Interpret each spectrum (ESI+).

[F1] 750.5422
VERY STRONG (70-100%): 390.2910
STRONG (30-70%): 364.2933
MEDIUM (10-30%): 361.3116	387.3130 [C25H41NO2+•]	732.6129
WEAK (0-10%): 266.2455	292.3196	484.3238	510.3209	609.5894
Annotation: Ion formula C43H77NO7P+; adduct and structure open. Likely class: Glycerophospholipids. A better scan would help confirm this. It comes off at 56.6 min.

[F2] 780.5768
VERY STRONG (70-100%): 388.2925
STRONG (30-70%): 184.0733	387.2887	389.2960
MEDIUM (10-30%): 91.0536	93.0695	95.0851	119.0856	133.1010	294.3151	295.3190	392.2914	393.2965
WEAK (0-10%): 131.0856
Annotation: By mass alone: 133.1010 C10H13+, 131.0856 C10H11+, 119.0856 C9H11+, 95.0851 C7H11+, 93.0695 C7H9+, 91.0536 C7H7+. No formula scored well. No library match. It comes off at 59.7 min.

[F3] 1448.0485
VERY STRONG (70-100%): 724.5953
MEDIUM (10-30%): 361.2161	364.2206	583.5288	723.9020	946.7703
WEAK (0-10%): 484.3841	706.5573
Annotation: Ion formula C82H149N2O14P2+; adduct and structure open. This ion alone may not settle the call. Much of the strong signal is not assigned to this ion. It comes off at 56.5 min.

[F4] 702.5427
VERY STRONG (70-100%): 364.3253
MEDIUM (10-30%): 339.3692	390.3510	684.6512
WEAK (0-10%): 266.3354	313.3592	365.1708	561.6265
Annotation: Best ion formula, uncertain: C39H77NO7P+. It comes off at 58.7 min.

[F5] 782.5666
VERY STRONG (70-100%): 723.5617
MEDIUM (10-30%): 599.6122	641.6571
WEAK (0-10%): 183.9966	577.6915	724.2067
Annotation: Ion formula C42H82NNaO8P+; adduct and structure open. A better scan would help confirm this. It comes off at 58.7 min.

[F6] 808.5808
VERY STRONG (70-100%): 184.0733
MEDIUM (10-30%): 146.9818 [C2H5NaO4P+]	625.5161	749.5085 [C41H75NaO8P+ loss of C3H9N]	808.5830 [C44H84NNaO8P+ (precursor)]
WEAK (0-10%): 124.9998	185.0769	467.2535	603.5344 [C39H71O4+]	626.5204	750.5146
Annotation: Best ion formula, uncertain: C44H84NNaO8P+. A better scan would help confirm this. It comes off at 57.9 min.

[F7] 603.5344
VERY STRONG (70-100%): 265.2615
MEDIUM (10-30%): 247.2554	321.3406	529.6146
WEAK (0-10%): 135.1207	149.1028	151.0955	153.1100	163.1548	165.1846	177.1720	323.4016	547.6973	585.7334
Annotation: Best ion formula, uncertain: C39H71O4+. It comes off at 57.5 min.

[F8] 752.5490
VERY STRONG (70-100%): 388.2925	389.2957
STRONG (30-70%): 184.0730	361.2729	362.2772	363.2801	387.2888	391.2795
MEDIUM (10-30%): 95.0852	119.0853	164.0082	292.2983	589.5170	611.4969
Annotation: Best ion formula, uncertain: C43H77NO7P+. The selected precursor is its M+2 isotope peak. It comes off at 56.6 min.

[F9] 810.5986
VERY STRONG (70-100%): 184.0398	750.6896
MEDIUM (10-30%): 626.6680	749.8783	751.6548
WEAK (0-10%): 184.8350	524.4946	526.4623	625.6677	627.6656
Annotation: Best ion formula, uncertain: C46H85NO8P+. A better scan would help confirm this. Much of the strong signal is not assigned to this ion. It comes off at 58.1 min.

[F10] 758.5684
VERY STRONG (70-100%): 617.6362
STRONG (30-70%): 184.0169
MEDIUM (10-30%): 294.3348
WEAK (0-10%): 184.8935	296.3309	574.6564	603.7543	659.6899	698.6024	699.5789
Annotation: Best ion formula, uncertain: C42H81NO8P+. Much of the strong signal is not assigned to this ion. It comes off at 58.8 min.

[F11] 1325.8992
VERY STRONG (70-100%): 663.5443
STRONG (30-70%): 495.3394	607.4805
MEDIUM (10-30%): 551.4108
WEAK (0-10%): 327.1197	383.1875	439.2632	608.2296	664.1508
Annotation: Best ion formula, uncertain: C84H127O8P2+. This ion alone may not settle the call. Much of the strong signal is not assigned to this ion. It comes off at 59.4 min.

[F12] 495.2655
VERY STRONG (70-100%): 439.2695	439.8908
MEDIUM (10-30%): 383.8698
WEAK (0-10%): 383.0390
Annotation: Ion formula C30H40O4P+; adduct and structure open. A better scan would help confirm this. Much of the strong signal is not assigned to this ion. It comes off at 59.4 min.

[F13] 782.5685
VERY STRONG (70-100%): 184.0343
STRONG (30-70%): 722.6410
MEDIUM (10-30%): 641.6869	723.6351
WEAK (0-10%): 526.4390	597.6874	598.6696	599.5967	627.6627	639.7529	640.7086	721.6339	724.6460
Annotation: Ion formula C44H81NO8P+; adduct and structure open. It comes off at 56.7 min.

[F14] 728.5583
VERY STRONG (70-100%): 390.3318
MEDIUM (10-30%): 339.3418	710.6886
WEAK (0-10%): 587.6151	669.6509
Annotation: Best ion formula, uncertain: C41H79NO7P+. It comes off at 59.1 min.

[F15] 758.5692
VERY STRONG (70-100%): 184.0003 [C3H7NO6P+]
STRONG (30-70%): 698.6169
MEDIUM (10-30%): 699.6119
WEAK (0-10%): 573.5862	574.5833	575.6215	616.6673	617.6933	633.7335	634.6895	697.6553
Annotation: C42H81NO8P+; most likely C42H80NO8P as [M+H]+. No structure assigned. Likely class: Glycerophospholipids. It comes off at 57.5 min.

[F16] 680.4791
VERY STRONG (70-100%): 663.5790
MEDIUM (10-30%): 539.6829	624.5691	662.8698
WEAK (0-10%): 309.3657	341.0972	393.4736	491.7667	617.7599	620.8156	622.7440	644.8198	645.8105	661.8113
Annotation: Best ion formula, uncertain: C42H67NO4P+. This ion alone may not settle the call. Much of the strong signal is not assigned to this ion. It comes off at 59.3 min.

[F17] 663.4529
VERY STRONG (70-100%): 495.2660 [C30H40O4P+]	551.3292 [C34H48O4P+]
MEDIUM (10-30%): 439.2034 [C26H32O4P+]	496.2688	552.3329	607.3917 [C38H56O4P+ loss of C4H8]
WEAK (0-10%): 440.2074	608.3956	663.4543 [C42H64O4P+ (precursor)]
Annotation: [M+H]+ of C42H63O4P; probably Tris(2,4-di-tert-butylphenyl)phosphate, CC(C)(C)c1ccc(OP(=O)(Oc2ccc(C(C)(C)C)cc2C(C)(C)C)Oc2ccc(C(C)(C)C)cc2C(C)(C)C)c(C(C)(C)C)c1 or a near isomer. Likely class: Organic phosphoric acids and derivatives. It comes off at 59.2 min.
Candidates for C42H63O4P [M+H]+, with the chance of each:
- 42% Tris(2,4-di-tert-butylphenyl)phosphate, CC(C)(C)c1ccc(OP(=O)(Oc2ccc(C(C)(C)C)cc2C(C)(C)C)Oc2ccc(C(C)(C)C)cc2C(C)(C)C)c(C(C)(C)C)c1
- 58% something else

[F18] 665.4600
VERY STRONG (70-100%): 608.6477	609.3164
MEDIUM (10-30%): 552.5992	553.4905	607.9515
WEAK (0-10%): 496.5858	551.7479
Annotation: Best ion formula, uncertain: C42H64O4P+. The selected precursor is its M+2 isotope peak. It comes off at 59.3 min.

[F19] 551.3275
VERY STRONG (70-100%): 495.2663 [C30H40O4P+ loss of C4H8]
STRONG (30-70%): 439.2037 [C26H32O4P+]
MEDIUM (10-30%): 383.1412 [C22H24O4P+]	496.2691
WEAK (0-10%): 221.0848	327.0782	384.1440	440.2075	551.3297 [C34H48O4P+ (precursor)]
Annotation: C34H48O4P+; most likely C34H47O4P as [M+H]+. No structure assigned. It comes off at 59.4 min.
Candidates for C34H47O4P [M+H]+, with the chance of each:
- 14% bis(2,4-ditert-butylphenyl) phenyl phosphate, CC(C)(C)c1ccc(OP(=O)(Oc2ccccc2)Oc2ccc(C(C)(C)C)cc2C(C)(C)C)c(C(C)(C)C)c1
- 3% CC(C)(C)c1ccc(OP(=O)(Oc2ccc(C(C)(C)C)cc2)Oc2ccc(C(C)(C)C)cc2C(C)(C)C)cc1 (in silico)
- 83% something else

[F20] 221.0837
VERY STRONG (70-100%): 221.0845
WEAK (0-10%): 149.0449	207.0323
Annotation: Likely siloxane background ion. It comes off at 59.6 min.

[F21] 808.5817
VERY STRONG (70-100%): 184.0733	625.5161
STRONG (30-70%): 146.9818 [C2H5NaO4P+]	603.5344 [C39H71O4+]	749.5083 [C41H75NaO8P+ loss of C3H9N]	808.5827 [C44H84NNaO8P+ (precursor)]
MEDIUM (10-30%): 626.5205
WEAK (0-10%): 124.9997	185.0768	467.2534 [C23H41NaO6P+]	526.3265	604.5381	667.5674	750.5149
Annotation: Best ion formula, uncertain: C44H84NNaO8P+. Likely class: Glycerophospholipids. A better scan would help confirm this. It comes off at 58.9 min.

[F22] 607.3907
VERY STRONG (70-100%): 495.2657 [C30H40O4P+]
STRONG (30-70%): 439.2033 [C26H32O4P+]
MEDIUM (10-30%): 551.3292 [C34H48O4P+ loss of C4H8]
WEAK (0-10%): 383.1408 [C22H24O4P+]	607.3918 [C38H56O4P+ (precursor)]
Annotation: C38H56O4P+; most likely C38H55O4P as [M+H]+. No structure assigned. Likely class: Organic phosphoric acids and derivatives. It comes off at 59.3 min.
Candidates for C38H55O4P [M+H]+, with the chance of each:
- 16% CC(C)(C)c1ccc(OP(=O)(Oc2ccc(C(C)(C)C)cc2C(C)(C)C)Oc2ccc(C(C)(C)C)cc2C(C)(C)C)cc1 (in silico)
- 4% (2-tert-butylphenyl) bis(2,4-ditert-butylphenyl) phosphate, CC(C)(C)c1ccc(OP(=O)(Oc2ccccc2C(C)(C)C)Oc2ccc(C(C)(C)C)cc2C(C)(C)C)c(C(C)(C)C)c1
- 80% something else

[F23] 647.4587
VERY STRONG (70-100%): 535.3334 [C34H48O3P+]
MEDIUM (10-30%): 479.2706 [C30H40O3P+]	591.3956 [C38H56O3P+ loss of C4H8]
WEAK (0-10%): 423.2080
Annotation: [M+H]+ of C42H63O3P; probably Irgafos 168, CC(C)(C)c1ccc(OP(Oc2ccc(C(C)(C)C)cc2C(C)(C)C)Oc2ccc(C(C)(C)C)cc2C(C)(C)C)c(C(C)(C)C)c1 or a near isomer. It comes off at 56.9 min.
Candidates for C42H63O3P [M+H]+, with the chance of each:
- 41% Irgafos 168, CC(C)(C)c1ccc(OP(Oc2ccc(C(C)(C)C)cc2C(C)(C)C)Oc2ccc(C(C)(C)C)cc2C(C)(C)C)c(C(C)(C)C)c1
- 59% something else

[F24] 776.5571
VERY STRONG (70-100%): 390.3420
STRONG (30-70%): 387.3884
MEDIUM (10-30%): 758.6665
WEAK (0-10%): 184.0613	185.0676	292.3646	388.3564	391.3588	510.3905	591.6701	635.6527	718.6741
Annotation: Ion formula C45H79NO7P+; adduct and structure open. Likely class: Glycerophospholipids. A better scan would help confirm this. It comes off at 57.0 min.

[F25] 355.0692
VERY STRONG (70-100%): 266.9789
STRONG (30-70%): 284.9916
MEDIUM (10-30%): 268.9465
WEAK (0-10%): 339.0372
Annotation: Likely inorganic or metal-containing ion. It comes off at 59.2 min.

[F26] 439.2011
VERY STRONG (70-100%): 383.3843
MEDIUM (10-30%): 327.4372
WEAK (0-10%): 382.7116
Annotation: Best ion formula, uncertain: C26H32O4P+. A better scan would help confirm this. Much of the strong signal is not assigned to this ion. It comes off at 59.5 min.

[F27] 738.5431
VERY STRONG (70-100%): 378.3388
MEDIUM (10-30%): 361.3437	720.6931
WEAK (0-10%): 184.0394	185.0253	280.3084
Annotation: Ion formula C42H77NO7P+; adduct and structure open. A better scan would help confirm this. It comes off at 57.9 min.

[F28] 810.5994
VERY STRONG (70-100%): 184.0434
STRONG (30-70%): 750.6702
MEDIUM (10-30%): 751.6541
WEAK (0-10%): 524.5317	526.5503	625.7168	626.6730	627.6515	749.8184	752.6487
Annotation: Best ion formula, uncertain: C46H85NO8P+. Likely class: Glycerophospholipids. A better scan would help confirm this. It comes off at 59.2 min.

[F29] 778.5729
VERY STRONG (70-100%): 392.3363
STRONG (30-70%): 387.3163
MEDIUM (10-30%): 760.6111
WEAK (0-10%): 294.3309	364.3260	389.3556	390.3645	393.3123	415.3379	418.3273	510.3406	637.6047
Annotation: Ion formula C45H81NO7P+; adduct and structure open. A better scan would help confirm this. It comes off at 59.6 min.

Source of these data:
Species: Homo sapiens
Instrument: LTQ Orbitrap Velos
Study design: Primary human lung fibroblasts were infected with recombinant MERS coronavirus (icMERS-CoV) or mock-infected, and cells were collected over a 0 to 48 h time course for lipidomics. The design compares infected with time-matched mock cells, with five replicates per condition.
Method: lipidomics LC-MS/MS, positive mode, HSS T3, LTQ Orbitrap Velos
Material: primary lung fibroblasts
Time: 0 h
Treatment: mock infection (no virus)
Dataset: Primary human fibroblasts lipidome response to an icMERS coronavirus
